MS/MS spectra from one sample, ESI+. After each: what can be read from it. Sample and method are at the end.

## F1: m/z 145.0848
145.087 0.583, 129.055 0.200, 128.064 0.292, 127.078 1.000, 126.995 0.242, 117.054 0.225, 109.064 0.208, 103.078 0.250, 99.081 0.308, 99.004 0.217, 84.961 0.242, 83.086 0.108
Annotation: Best ion formula, uncertain: C7H13O3+. Elutes at 1.0 min.

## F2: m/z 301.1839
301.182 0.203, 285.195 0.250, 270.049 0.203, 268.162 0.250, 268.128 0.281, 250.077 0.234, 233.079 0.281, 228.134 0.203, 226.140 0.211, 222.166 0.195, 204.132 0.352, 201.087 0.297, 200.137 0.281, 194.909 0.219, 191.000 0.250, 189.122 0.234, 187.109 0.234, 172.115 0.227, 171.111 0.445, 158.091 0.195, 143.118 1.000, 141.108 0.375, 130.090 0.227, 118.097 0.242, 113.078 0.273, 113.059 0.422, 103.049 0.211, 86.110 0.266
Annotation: Low-mass fragments fit 118.097 C4H12N3O+. Elutes at 1.8 min.

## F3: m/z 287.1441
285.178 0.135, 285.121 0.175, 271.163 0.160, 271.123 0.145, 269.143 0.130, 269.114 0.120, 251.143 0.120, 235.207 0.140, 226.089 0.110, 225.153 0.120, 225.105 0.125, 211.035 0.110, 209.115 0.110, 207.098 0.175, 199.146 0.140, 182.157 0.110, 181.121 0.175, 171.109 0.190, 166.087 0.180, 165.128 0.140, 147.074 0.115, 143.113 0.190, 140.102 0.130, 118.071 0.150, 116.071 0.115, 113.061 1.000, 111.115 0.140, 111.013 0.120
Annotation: Low-mass fragments fit 116.071 C5H10NO2+, 111.115 C8H15+. Elutes at 2.1 min.

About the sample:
Organism or sample type: Homo sapiens
Instrument: maXis
Preparation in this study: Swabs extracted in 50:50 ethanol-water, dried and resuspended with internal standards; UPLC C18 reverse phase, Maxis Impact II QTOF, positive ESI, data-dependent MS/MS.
Time: Week 3
Material: skin swab, armpit
Clinical group: healthy
Method: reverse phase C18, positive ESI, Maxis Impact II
Study: Lululemon clothes study
